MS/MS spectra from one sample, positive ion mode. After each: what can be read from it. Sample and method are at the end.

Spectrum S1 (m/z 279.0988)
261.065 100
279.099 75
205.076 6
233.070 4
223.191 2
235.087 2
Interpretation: Ion formula C16H16NaO3+; adduct and structure open. This ion alone may not settle the call. Eluted at 4.1 min.

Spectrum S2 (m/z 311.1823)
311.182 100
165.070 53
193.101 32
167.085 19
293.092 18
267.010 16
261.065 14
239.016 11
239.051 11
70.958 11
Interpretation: Ranked ion formulas (unconfirmed): C21H27S+ (score 0.08, explains 34%). Eluted at 4.1 min.

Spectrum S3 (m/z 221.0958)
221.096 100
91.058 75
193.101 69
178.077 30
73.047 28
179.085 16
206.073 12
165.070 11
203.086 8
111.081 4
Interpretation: Ion formula C16H13O+; adduct and structure open. Eluted at 4.1 min.
Assigned peaks: 165.070 C13H9+ loss of C3H4O | 178.077 C14H10+• | 179.085 C14H11+ loss of C2H2O | 193.101 C15H13+ loss of CO | 203.086 C16H11+ loss of H2O | 206.073 C15H10O+• | 221.096 precursor

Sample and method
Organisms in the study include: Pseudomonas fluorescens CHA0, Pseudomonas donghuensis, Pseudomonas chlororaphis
Mass spectrometer: Q Exactive HF
Preparation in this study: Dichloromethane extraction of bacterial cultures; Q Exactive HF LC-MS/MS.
Sample: extract: dichloromethane
Title: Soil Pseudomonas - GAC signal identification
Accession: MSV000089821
